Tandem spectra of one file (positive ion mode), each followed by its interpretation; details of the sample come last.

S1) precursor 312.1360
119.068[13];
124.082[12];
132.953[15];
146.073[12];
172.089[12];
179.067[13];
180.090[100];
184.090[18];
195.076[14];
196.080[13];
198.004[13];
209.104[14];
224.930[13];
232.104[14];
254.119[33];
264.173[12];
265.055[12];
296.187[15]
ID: Mass differences fit C5H8O4 to 180.090. Eluted at 5.8 min.

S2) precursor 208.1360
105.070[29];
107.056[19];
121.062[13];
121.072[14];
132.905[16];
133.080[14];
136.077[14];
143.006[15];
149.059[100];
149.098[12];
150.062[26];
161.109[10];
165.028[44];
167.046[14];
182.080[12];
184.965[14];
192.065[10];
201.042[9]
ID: Best ion formula, uncertain: C12H18NO2+. Some main peaks are unassigned, so the spectrum may be mixed. Eluted at 5.9 min.

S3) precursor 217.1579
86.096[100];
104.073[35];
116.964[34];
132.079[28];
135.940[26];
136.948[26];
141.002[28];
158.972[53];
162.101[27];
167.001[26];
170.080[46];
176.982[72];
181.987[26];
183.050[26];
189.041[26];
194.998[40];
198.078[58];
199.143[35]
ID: Low-mass fragments fit 104.073 C4H10NO2+. Eluted at 5.9 min.

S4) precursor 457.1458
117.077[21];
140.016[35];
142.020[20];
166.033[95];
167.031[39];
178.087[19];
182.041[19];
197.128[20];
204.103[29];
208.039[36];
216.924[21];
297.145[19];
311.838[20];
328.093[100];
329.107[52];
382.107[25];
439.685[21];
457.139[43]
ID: [M+H]+ of C18H24N4O8S; probably acetaminophen glutathione conjugate, CC(=O)Nc1ccc(O)c(SCC(NC(=O)CCC(N)C(=O)O)C(=O)NCC(=O)O)c1 or a near isomer. Eluted at 6.0 min.
Peak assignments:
- m/z 140.016 C6H6NOS+
- m/z 166.033 C8H8NOS+
- m/z 167.031 C3H7N2O6+
- m/z 178.087 C10H12NO2+
- m/z 182.041 C3H8N3O6+
- m/z 197.128 C10H17N2O2+
- m/z 204.103 C12H14NO2+
- m/z 297.145 C14H21N2O5+
- m/z 382.107 C16H20N3O6S+ (loss of C2H5NO2)
- m/z 457.139 C18H25N4O8S+ (precursor)
Possible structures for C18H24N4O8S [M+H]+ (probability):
- acetaminophen glutathione conjugate, CC(=O)Nc1ccc(O)c(SCC(NC(=O)CCC(N)C(=O)O)C(=O)NCC(=O)O)c1, p=0.70
- none of these, p=0.30

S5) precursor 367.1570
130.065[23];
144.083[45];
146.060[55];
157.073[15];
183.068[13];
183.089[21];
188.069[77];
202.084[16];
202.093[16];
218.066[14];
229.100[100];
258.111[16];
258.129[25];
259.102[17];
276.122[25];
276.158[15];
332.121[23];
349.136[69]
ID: [M+H]+ of C17H22N2O7; a weak lead is 1-beta-D-Glucopyranosyl-L-tryptophan, NC(Cc1cn(C2OC(CO)C(O)C(O)C2O)c2ccccc12)C(=O)O or something close to it. Eluted at 6.0 min.
Peak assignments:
- m/z 130.065 C9H8N+
- m/z 144.083 C10H10N+
- m/z 146.060 C9H8NO+
- m/z 188.069 C11H10NO2+
- m/z 218.066 C8H12NO6+
- m/z 229.100 C13H13N2O2+
- m/z 258.111 C15H16NO3+
- m/z 276.122 C15H18NO4+ (loss of C2H5NO3)
- m/z 276.158 C16H22NO3+ (loss of CHNO4)
- m/z 349.136 C17H21N2O6+ (loss of H2O)
Possible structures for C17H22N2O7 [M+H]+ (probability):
- 1-beta-D-Glucopyranosyl-L-tryptophan, NC(Cc1cn(C2OC(CO)C(O)C(O)C2O)c2ccccc12)C(=O)O, p=0.18
- Tryptophan 2-C-mannoside, NC(Cc1c(C2OC(CO)C(O)C(O)C2O)[nH]c2ccccc12)C(=O)O, p=0.11
- none of these, p=0.71

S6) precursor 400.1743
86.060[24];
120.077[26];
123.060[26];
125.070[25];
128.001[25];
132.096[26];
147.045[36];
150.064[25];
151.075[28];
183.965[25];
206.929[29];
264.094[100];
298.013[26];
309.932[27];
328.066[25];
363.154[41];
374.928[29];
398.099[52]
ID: Low-mass fragments fit 86.060 C4H8NO+. Eluted at 6.1 min.

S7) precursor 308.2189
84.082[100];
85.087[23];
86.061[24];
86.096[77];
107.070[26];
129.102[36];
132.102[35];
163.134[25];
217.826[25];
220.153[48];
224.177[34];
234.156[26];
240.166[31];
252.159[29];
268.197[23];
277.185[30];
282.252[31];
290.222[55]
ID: Low-mass fragments fit 86.096 C5H12N+, 86.061 C4H8NO+, 84.082 C5H10N+. Possible markers: 86.096 (leucine or isoleucine immonium), 84.082 (lysine or pipecolate immonium). Eluted at 6.1 min.

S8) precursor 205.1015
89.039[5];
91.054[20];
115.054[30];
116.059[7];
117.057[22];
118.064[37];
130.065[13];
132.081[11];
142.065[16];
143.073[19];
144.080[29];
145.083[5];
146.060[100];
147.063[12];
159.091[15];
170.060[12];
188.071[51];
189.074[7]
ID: [M+H]+ of C11H12N2O2, probably Tryptophan, NC(Cc1c[nH]c2ccccc12)C(=O)O. Likely class: Indoles and derivatives. Eluted at 6.1 min.
Peak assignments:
- m/z 89.039 C7H5+
- m/z 91.054 C7H7+
- m/z 115.054 C9H7+ (loss of C2H6N2O2)
- m/z 118.064 C8H8N+ (*c1c[nH]c2ccccc12)
- m/z 130.065 C9H8N+ indolylmethyl (quinolinium)
- m/z 132.081 C9H10N+ (*Cc1c[nH]c2ccccc12)
- m/z 142.065 C10H8N+ (loss of CH5NO2)
- m/z 144.080 C10H10N+ (loss of CH3NO2)
- m/z 146.060 C9H8NO+ (loss of C2H5NO)
- m/z 159.091 C10H11N2+ tryptophan immonium
- m/z 170.060 C11H8NO+ (loss of H2O + NH3)
- m/z 188.071 C11H10NO2+ (loss of NH3)
Possible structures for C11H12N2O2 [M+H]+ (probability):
- Tryptophan, NC(Cc1c[nH]c2ccccc12)C(=O)O, p=0.84
- none of these, p=0.16

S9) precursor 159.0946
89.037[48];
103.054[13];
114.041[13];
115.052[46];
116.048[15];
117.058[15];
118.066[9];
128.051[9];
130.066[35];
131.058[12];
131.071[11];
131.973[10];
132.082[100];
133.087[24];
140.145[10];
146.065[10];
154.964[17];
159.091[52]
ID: Best ion formula, uncertain: C10H11N2+. Eluted at 6.2 min.
Peak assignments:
- m/z 89.037 C7H5+ (loss of C3H6N2)
- m/z 103.054 C8H7+ (loss of C2H4N2)
- m/z 116.048 C8H6N+ (loss of C2H5N)
- m/z 118.066 C8H8N+ (loss of C2H3N)
- m/z 128.051 C9H6N+ (loss of CH5N)
- m/z 130.066 C9H8N+ (loss of CH3N)
- m/z 132.082 C9H10N+ (loss of HCN)
- m/z 159.091 C10H11N2+ (precursor)
Possible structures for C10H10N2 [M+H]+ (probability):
- 1,5-Naphthalenediamine, Nc1cccc2c(N)cccc12, p=0.07
- Nicotyrine, Cn1cccc1-c1cccnc1, p=0.03
- none of these, p=0.90

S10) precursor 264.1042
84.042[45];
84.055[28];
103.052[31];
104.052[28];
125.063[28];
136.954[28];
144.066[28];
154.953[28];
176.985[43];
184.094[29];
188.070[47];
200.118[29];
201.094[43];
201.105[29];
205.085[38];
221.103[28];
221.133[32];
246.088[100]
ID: No annotation. Eluted at 6.2 min.

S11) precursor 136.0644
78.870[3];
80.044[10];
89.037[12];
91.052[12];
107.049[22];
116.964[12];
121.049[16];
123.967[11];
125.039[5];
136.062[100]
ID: Best ion formula, uncertain: C5H6N5+. A better scan would help confirm this. Eluted at 6.2 min.

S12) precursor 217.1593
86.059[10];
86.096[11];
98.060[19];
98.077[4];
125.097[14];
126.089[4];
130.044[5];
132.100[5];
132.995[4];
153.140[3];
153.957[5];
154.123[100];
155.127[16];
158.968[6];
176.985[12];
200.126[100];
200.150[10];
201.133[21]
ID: Best ion formula, uncertain: C10H21N2O3+. A better scan would help confirm this. Eluted at 6.3 min.
Peak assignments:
- m/z 86.059 C4H8NO+
- m/z 86.096 C5H12N+
- m/z 98.060 C5H8NO+
- m/z 125.097 C8H13O+ (loss of C2H8N2O2)
- m/z 154.123 C9H16NO+ (loss of CH5NO2)
- m/z 200.126 C10H18NO3+ (loss of NH3)

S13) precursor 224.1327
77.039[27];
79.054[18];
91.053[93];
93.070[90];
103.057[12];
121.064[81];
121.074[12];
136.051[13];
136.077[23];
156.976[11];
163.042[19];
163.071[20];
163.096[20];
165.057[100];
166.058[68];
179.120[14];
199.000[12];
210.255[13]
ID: Composition C12H18NO3+; not identified further. A better scan would help confirm this. Eluted at 6.4 min.
Peak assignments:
- m/z 77.039 C6H5+
- m/z 79.054 C6H7+
- m/z 91.053 C7H7+
- m/z 93.070 C7H9+
- m/z 121.064 C8H9O+
- m/z 136.077 C8H10NO+ (loss of C4H8O2)

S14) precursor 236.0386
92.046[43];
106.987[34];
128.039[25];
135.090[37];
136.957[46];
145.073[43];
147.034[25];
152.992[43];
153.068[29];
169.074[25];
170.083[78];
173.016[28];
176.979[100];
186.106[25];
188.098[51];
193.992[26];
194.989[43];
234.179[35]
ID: Mass differences fit C3H6 to 193.992. Eluted at 6.4 min.

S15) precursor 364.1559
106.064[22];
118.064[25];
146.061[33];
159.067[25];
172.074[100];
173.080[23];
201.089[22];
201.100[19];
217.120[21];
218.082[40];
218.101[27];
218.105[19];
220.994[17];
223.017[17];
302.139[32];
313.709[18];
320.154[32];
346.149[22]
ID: Tentative formulas, best first: C14H26N3O6S+ 0.24. Eluted at 6.4 min.

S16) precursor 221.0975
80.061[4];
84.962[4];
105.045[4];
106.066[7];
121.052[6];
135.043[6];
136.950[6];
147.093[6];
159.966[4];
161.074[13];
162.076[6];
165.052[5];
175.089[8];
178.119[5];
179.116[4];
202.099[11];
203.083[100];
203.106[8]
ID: Mass differences fit C2H4O2 to 161.074. Tentative formulas, best first: C8H17N2O3S+ 0.58; C9H18O4P+ 0.23. If right, neutral C8H16N2O3S, [M+H]+. If C8H17N2O3S+: fragment formulas: 203.083 C8H15N2O2S+, 175.089 C7H15N2OS+, 161.074 C6H13N2OS+, 147.093 C6H15N2S+, 106.066 C7H8N+. Eluted at 6.4 min.

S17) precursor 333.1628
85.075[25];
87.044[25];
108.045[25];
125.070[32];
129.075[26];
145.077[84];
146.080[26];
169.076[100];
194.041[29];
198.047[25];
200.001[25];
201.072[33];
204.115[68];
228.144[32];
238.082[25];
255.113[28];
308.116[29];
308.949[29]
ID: Mass differences fit C6H6 to 255.113, C5H7NO3 to 204.115. Low-mass fragments fit 87.044 C4H7O2+, 85.075 C4H9N2+. Eluted at 6.5 min.

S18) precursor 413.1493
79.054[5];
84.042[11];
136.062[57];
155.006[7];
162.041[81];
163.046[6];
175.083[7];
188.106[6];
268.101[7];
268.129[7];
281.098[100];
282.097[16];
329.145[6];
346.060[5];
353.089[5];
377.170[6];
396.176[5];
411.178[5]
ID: [M+H]+ of C15H20N6O8; a weak lead is N6-Threonylcarbamoyladenosine, CC(O)C(NC(=O)Nc1ncnc2c1ncn2C1OC(CO)C(O)C1O)C(=O)O or something close to it. A better scan would help confirm this. Eluted at 6.5 min.
Peak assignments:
- m/z 79.054 C6H7+
- m/z 175.083 C5H11N4O3+
- m/z 188.106 C12H14NO+
- m/z 268.129 C12H18N3O4+
- m/z 329.145 C13H21N4O6+ (loss of C2N2O2)
Possible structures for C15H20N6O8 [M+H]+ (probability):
- N6-Threonylcarbamoyladenosine, CC(O)C(NC(=O)Nc1ncnc2c1ncn2C1OC(CO)C(O)C1O)C(=O)O, p=0.32
- CC(O)C(NC(=O)Nc1ncnc2c1ncn2C1(CO)OCC(O)C1O)C(=O)O, p=0.04
- CC(O)C(NC(=O)Nc1ncnc2c1ncn2C1(O)COC(CO)C1O)C(=O)O, p=0.03
- none of these, p=0.61

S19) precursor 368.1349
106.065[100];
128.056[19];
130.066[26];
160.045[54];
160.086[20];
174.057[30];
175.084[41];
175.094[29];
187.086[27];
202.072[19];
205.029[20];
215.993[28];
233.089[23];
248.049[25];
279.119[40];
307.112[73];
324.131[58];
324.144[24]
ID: Mass differences fit CO2 to 324.144. Eluted at 6.5 min.

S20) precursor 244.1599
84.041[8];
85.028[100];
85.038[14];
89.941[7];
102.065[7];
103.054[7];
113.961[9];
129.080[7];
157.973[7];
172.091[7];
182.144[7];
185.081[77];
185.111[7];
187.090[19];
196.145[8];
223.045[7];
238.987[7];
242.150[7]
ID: No confident match or formula. Eluted at 6.5 min.

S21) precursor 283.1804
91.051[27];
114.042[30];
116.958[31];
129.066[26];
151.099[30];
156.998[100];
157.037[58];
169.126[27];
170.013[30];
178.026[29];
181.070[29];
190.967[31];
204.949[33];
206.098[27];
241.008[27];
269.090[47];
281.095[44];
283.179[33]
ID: Unassigned. Eluted at 6.6 min.

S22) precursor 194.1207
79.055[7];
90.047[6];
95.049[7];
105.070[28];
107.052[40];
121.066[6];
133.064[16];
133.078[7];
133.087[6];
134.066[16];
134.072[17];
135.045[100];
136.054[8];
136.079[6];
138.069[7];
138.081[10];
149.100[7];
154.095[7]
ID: Best ion formula, uncertain: C11H16NO2+. Eluted at 6.8 min.
Peak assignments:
- m/z 79.055 C6H7+
- m/z 95.049 C6H7O+ (loss of C5H9NO)
- m/z 105.070 C8H9+ (loss of C3H7NO2)
- m/z 121.066 C8H9O+ (loss of C3H7NO)
- m/z 133.064 C9H9O+ (loss of C2H7NO)
- m/z 135.045 C8H7O2+ (loss of C3H9N)

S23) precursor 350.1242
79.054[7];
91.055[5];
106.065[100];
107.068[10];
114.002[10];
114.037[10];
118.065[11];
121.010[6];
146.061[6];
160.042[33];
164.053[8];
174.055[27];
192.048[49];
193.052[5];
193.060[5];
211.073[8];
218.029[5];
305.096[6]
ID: [M+H]+ of C16H19N3O4S; probably Ampicillin, CC1(C)SC2C(NC(=O)C(N)c3ccccc3)C(=O)N2C1C(=O)O or a near isomer. A better scan would help confirm this. Eluted at 6.9 min.
Peak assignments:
- m/z 79.054 C6H7+
- m/z 91.055 C7H7+
- m/z 106.065 C7H8N+
- m/z 114.002 C4H4NOS+
- m/z 114.037 C5H8NS+
- m/z 118.065 C8H8N+
- m/z 121.010 C7H5S+
- m/z 146.061 C9H8NO+
- m/z 160.042 C6H10NO2S+
- m/z 164.053 C9H10NS+
- m/z 174.055 C10H8NO2+
- m/z 192.048 C10H10NOS+
- m/z 193.060 C9H9N2O3+
- m/z 218.029 C11H8NO2S+
- m/z 305.096 C15H17N2O3S+ (loss of CH3NO)
Possible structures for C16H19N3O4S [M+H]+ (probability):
- Ampicillin, CC1(C)SC2C(NC(=O)C(N)c3ccccc3)C(=O)N2C1C(=O)O, p=0.88
- none of these, p=0.12

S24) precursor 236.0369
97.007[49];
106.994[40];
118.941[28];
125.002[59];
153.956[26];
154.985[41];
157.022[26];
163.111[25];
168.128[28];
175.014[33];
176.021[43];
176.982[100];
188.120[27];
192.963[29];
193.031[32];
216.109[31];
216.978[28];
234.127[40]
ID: Mass differences fit HNCO to 193.031, C5H7NO3 to 106.994. Eluted at 7.1 min.

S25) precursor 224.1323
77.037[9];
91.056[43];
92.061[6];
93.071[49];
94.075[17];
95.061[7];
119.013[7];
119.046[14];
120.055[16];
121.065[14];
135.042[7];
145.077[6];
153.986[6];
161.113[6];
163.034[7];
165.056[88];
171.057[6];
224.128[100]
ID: Composition C12H18NO3+; not identified further. A better scan would help confirm this. Eluted at 7.1 min.
Peak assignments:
- m/z 93.071 C7H9+
- m/z 121.065 C8H9O+
- m/z 165.056 C9H9O3+ (loss of C3H9N)
- m/z 224.128 C12H18NO3+ (precursor)
